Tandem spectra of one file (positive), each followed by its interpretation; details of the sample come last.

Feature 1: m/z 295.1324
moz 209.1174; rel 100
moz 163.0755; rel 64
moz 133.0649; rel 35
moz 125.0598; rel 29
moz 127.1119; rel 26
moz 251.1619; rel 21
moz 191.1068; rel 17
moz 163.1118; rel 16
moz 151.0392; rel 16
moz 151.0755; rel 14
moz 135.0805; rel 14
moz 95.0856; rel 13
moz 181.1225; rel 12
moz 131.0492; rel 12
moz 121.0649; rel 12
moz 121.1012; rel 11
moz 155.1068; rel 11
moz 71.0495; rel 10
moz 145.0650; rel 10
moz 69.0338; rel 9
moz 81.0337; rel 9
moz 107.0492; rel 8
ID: Tentative composition C19H19O3+. Estimated probability 0.56. Retention time: 3.1 min.
Fragment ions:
191.1068 C12H15O2+
163.1118 C11H15O+
163.0755 C10H11O2+
151.0755 C9H11O2+
151.0392 C8H7O3+
145.0650 C10H9O+
135.0805 C9H11O+
133.0649 C9H9O+
131.0492 C9H7O+
125.0598 C7H9O2+
121.1012 C9H13+
121.0649 C8H9O+
107.0492 C7H7O+
95.0856 C7H11+
81.0337 C5H5O+
71.0495 C4H7O+
69.0338 C4H5O+

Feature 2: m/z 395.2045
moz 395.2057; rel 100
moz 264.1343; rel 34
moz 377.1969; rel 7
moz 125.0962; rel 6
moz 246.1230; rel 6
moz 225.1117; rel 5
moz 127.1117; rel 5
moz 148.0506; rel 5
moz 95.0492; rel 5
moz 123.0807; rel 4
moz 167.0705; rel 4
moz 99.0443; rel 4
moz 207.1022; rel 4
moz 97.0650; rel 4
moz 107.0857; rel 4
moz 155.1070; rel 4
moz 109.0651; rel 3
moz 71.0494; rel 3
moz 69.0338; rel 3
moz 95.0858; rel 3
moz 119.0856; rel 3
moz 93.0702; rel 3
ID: C19H32NaO7+; most likely C19H32O7 as [M+Na]+. No structure assigned. This ion alone may not settle the call. Estimated probability 0.78. Retention time: 3.1 min.
Fragment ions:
395.2057 C19H32NaO7+ precursor
246.1230 C13H19NaO3+•
225.1117 C12H17O4+
207.1022 C12H15O3+
167.0705 C9H11O3+
155.1070 C9H15O2+
127.1117 C8H15O+
119.0856 C9H11+
109.0651 C7H9O+
107.0857 C8H11+
99.0443 C5H7O2+
97.0650 C6H9O+
95.0858 C7H11+
95.0492 C6H7O+
93.0702 C7H9+
71.0494 C4H7O+
69.0338 C4H5O+

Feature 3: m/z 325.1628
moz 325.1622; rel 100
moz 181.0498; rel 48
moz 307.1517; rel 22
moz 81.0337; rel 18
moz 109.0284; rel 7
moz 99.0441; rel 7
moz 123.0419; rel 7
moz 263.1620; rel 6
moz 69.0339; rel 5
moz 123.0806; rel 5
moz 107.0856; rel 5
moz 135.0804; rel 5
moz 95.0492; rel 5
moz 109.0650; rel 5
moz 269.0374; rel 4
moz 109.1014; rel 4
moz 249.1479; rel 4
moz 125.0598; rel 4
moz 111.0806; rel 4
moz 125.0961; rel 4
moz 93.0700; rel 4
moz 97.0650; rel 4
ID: Tentative composition C15H26NaO6+. Estimated probability 0.56. Retention time: 3.1 min.
Fragment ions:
325.1622 C15H26NaO6+ precursor
307.1517 C15H24NaO5+ (H2O lost)
263.1620 C14H24NaO3+ (CH2O3 lost)
249.1479 C15H21O3+ (H5NaO3 lost)
135.0804 C9H11O+
125.0598 C7H9O2+
123.0419 C5H8NaO2+
111.0806 C7H11O+
109.1014 C8H13+
109.0650 C7H9O+
109.0284 C6H5O2+
107.0856 C8H11+
99.0441 C5H7O2+
97.0650 C6H9O+
95.0492 C6H7O+
93.0700 C7H9+
81.0337 C5H5O+
69.0339 C4H5O+

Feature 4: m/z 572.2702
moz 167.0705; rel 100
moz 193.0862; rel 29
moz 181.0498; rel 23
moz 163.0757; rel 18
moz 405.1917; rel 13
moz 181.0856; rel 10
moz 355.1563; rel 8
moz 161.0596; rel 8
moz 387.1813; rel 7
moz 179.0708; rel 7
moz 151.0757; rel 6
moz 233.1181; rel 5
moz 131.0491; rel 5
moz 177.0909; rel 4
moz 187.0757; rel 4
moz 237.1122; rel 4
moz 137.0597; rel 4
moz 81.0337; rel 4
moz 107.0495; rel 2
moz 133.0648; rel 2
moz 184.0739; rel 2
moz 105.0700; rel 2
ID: Tentatively Ssioriside, COc1cc(CC(CO)C(COC2OCC(O)C(O)C2O)Cc2cc(OC)c(O)c(OC)c2)cc(OC)c1O or a related isomer (C27H38O12, [M+NH4]+). Estimated probability 0.69. Retention time: 3.1 min.
Chance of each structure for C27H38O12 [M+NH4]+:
Ssioriside, COc1cc(CC(CO)C(COC2OCC(O)C(O)C2O)Cc2cc(OC)c(O)c(OC)c2)cc(OC)c1O: 69%
other: 31%
Fragment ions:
405.1917 C22H29O7+
237.1122 C13H17O4+
233.1181 C14H17O3+
193.0862 C11H13O3+
187.0757 C12H11O2+
181.0856 C10H13O3+
181.0498 C9H9O4+
179.0708 C10H11O3+
177.0909 C11H13O2+
167.0705 C9H11O3+
163.0757 C10H11O2+
161.0596 C10H9O2+
151.0757 C9H11O2+
137.0597 C8H9O2+
131.0491 C9H7O+

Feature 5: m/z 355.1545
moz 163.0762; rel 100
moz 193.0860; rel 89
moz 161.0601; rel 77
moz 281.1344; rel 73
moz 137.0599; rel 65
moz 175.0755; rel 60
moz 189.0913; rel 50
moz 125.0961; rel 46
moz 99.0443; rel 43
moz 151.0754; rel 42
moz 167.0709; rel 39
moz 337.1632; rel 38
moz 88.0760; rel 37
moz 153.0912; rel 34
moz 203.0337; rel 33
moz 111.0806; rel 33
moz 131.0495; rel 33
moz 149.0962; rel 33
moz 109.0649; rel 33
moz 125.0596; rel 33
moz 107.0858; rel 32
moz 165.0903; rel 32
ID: Low-mass fragments fit 167.0709 C9H11O3+, 149.0962 C10H13O+, 111.0806 C7H11O+, 109.0649 C7H9O+, 107.0858 C8H11+, 99.0443 C5H7O2+, 88.0760 C4H10NO+. Formula: undetermined. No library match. Retention time: 3.2 min.

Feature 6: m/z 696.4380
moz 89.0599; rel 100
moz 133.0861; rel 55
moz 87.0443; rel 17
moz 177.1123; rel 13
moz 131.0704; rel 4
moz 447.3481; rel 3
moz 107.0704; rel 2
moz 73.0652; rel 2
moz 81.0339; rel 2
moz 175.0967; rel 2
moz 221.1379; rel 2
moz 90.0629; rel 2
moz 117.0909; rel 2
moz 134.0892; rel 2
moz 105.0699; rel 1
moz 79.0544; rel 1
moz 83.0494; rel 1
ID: Likely HO-PEG15-OH, OCCOCCOCCOCCOCCOCCOCCOCCOCCOCCOCCOCCOCCOCCOCCO (C30H62O16, [M+NH4]+). Estimated probability 0.74. Retention time: 3.2 min.
Chance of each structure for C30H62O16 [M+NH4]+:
HO-PEG15-OH, OCCOCCOCCOCCOCCOCCOCCOCCOCCOCCOCCOCCOCCOCCOCCO: 74%
other: 26%
Fragment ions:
177.1123 C8H17O4+ (piece *CCOCCOCCOCCO)
133.0861 C6H13O3+ (piece *CCOCCOCCO)
131.0704 C6H11O3+
89.0599 C4H9O2+ (piece *CCOCCO)
87.0443 C4H7O2+

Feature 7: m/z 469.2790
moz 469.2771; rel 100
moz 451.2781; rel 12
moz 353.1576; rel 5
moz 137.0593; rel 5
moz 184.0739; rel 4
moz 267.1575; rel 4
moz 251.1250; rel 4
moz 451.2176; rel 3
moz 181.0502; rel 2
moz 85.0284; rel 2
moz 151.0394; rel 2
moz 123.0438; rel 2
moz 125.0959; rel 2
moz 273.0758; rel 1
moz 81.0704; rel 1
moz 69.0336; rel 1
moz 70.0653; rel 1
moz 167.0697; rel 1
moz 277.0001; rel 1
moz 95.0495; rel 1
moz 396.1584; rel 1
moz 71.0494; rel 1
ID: Low-mass fragments fit 95.0495 C6H7O+, 85.0284 C4H5O2+, 81.0704 C6H9+, 71.0494 C4H7O+, 70.0653 C4H8N+, 69.0336 C4H5O+. Formula: undetermined. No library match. Retention time: 3.2 min.

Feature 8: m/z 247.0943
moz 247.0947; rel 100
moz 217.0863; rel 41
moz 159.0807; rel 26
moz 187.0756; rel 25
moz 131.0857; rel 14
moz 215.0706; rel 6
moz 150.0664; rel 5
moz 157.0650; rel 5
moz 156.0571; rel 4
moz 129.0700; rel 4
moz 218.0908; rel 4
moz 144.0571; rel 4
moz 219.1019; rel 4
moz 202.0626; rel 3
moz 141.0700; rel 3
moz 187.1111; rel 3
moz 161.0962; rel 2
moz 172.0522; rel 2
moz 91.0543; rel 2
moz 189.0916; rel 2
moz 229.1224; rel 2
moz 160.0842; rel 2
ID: C12H16NaO4+; most likely C12H16O4 as [M+Na]+. No structure assigned. This ion alone may not settle the call. Estimated probability 0.74. Retention time: 3.2 min.
Fragment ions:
247.0947 C12H16NaO4+ precursor
189.0916 C12H13O2+ (H3NaO2 lost)
187.0756 C12H11O2+ (H5NaO2 lost)
161.0962 C11H13O+ (CH3NaO3 lost)
159.0807 C11H11O+ (CH5NaO3 lost)
157.0650 C11H9O+ (CH7NaO3 lost)
156.0571 C11H8O+•
141.0700 C11H9+
131.0857 C10H11+
129.0700 C10H9+
91.0543 C7H7+

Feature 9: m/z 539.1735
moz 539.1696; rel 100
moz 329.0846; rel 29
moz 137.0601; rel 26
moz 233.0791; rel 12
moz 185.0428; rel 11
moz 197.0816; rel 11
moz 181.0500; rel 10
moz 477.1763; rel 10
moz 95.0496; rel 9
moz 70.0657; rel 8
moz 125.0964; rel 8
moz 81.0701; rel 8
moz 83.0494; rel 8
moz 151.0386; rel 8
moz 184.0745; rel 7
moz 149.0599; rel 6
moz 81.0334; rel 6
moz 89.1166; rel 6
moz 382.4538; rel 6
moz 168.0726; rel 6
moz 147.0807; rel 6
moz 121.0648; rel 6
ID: Low-mass fragments fit 121.0648 C8H9O+, 95.0496 C6H7O+, 83.0494 C5H7O+, 81.0701 C6H9+, 70.0657 C4H8N+. Formula: undetermined. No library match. Retention time: 3.2 min.

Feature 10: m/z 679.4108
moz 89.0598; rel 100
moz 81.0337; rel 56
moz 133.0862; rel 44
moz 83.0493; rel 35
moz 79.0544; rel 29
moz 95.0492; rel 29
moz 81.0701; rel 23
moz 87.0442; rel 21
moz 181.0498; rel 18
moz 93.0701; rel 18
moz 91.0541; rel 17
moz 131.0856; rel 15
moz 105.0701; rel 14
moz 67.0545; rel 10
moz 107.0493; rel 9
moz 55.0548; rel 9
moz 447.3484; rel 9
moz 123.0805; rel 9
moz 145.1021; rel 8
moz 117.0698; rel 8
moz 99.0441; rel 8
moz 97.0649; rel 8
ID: [M+H]+ of C30H62O16; best candidate, uncertain: HO-PEG15-OH, OCCOCCOCCOCCOCCOCCOCCOCCOCCOCCOCCOCCOCCOCCOCCO. Estimated probability 0.54. Retention time: 3.2 min.
Chance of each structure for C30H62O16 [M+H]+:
HO-PEG15-OH, OCCOCCOCCOCCOCCOCCOCCOCCOCCOCCOCCOCCOCCOCCOCCO: 54%
other: 46%
Fragment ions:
181.0498 C9H9O4+
145.1021 C11H13+
133.0862 C6H13O3+
131.0856 C10H11+
117.0698 C9H9+
107.0493 C7H7O+
105.0701 C8H9+
99.0441 C5H7O2+
97.0649 C6H9O+
95.0492 C6H7O+
93.0701 C7H9+
91.0541 C7H7+
89.0598 C4H9O2+
87.0442 C4H7O2+
83.0493 C5H7O+
81.0701 C6H9+
81.0337 C5H5O+
79.0544 C6H7+
67.0545 C5H7+
55.0548 C4H7+

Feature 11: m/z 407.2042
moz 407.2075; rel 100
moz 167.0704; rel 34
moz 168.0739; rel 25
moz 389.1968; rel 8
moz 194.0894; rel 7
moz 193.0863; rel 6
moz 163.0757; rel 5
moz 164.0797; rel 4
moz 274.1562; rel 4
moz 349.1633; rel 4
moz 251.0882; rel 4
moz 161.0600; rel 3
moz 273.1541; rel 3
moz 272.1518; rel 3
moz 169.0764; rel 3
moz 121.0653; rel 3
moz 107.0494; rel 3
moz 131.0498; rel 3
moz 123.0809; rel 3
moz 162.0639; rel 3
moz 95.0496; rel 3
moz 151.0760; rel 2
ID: Low-mass fragments fit 151.0760 C9H11O2+, 121.0653 C8H9O+, 107.0494 C7H7O+, 95.0496 C6H7O+. Formula: undetermined. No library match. Retention time: 3.2 min.

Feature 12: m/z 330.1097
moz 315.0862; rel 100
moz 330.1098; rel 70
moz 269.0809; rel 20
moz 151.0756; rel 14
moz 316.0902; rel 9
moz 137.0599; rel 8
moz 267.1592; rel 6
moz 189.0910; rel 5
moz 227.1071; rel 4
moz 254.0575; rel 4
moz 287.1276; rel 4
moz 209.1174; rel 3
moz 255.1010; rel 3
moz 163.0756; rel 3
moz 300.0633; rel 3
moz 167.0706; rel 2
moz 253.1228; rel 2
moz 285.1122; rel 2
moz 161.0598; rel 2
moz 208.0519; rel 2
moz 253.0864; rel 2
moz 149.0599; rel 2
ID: Likely metal adduct ion. Estimated probability 0.56. Retention time: 3.2 min.

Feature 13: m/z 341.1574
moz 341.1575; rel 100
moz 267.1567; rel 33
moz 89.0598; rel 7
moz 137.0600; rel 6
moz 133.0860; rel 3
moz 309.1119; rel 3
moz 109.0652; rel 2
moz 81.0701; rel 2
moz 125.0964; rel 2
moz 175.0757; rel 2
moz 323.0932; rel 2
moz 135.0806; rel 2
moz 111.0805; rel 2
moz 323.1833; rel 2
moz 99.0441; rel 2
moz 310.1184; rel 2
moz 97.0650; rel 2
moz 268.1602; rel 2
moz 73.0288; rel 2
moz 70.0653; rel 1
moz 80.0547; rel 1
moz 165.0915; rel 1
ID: Tentative composition C15H26NaO7+. Estimated probability 0.64. Retention time: 3.2 min.
Fragment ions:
341.1575 C15H26NaO7+ precursor
267.1567 C13H24NaO4+ (C2H2O3 lost)
175.0757 C11H11O2+
137.0600 C8H9O2+
135.0806 C9H11O+
133.0860 C6H13O3+
111.0805 C7H11O+
109.0652 C7H9O+
99.0441 C5H7O2+
97.0650 C6H9O+
89.0598 C4H9O2+
81.0701 C6H9+
73.0288 C3H5O2+

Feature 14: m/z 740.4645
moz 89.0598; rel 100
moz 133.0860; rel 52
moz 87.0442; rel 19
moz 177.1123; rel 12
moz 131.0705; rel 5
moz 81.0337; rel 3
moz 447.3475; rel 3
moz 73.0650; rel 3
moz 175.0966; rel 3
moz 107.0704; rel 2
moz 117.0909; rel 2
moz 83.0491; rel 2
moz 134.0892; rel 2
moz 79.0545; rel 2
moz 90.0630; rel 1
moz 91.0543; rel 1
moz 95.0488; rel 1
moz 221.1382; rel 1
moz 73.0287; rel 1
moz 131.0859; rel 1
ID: Likely HO-PEG16-OH, OCCOCCOCCOCCOCCOCCOCCOCCOCCOCCOCCOCCOCCOCCOCCOCCO (C32H66O17, [M+NH4]+). Estimated probability 0.84. Retention time: 3.2 min.
Chance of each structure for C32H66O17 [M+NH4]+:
HO-PEG16-OH, OCCOCCOCCOCCOCCOCCOCCOCCOCCOCCOCCOCCOCCOCCOCCOCCO: 84%
other: 16%
Fragment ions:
177.1123 C8H17O4+ (piece *CCOCCOCCOCCO)
133.0860 C6H13O3+ (piece *CCOCCOCCO)
131.0705 C6H11O3+
89.0598 C4H9O2+ (piece *CCOCCO)
87.0442 C4H7O2+

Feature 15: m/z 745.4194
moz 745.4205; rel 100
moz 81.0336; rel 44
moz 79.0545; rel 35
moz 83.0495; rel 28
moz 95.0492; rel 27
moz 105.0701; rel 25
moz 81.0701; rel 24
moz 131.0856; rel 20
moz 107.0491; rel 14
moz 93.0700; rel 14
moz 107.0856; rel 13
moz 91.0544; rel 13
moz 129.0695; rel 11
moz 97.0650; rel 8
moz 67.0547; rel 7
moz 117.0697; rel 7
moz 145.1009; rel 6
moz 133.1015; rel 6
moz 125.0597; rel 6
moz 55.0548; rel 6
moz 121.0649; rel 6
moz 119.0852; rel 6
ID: Likely HO-PEG16-OH, OCCOCCOCCOCCOCCOCCOCCOCCOCCOCCOCCOCCOCCOCCOCCOCCO (C32H66O17, [M+Na]+). This ion alone may not settle the call. Estimated probability 0.78. Retention time: 3.2 min.
Fragment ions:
745.4205 C32H66NaO17+ precursor
145.1009 C11H13+
133.1015 C10H13+
131.0856 C10H11+
129.0695 C10H9+
125.0597 C7H9O2+
121.0649 C8H9O+
119.0852 C9H11+
117.0697 C9H9+
107.0856 C8H11+
107.0491 C7H7O+
105.0701 C8H9+
97.0650 C6H9O+
95.0492 C6H7O+
93.0700 C7H9+
91.0544 C7H7+
83.0495 C5H7O+
81.0701 C6H9+
81.0336 C5H5O+
79.0545 C6H7+
67.0547 C5H7+
55.0548 C4H7+

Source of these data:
Acquired on: Q Exactive
Run type: blank
Method: C18 RP-UHPLC Q Exactive positive
Title: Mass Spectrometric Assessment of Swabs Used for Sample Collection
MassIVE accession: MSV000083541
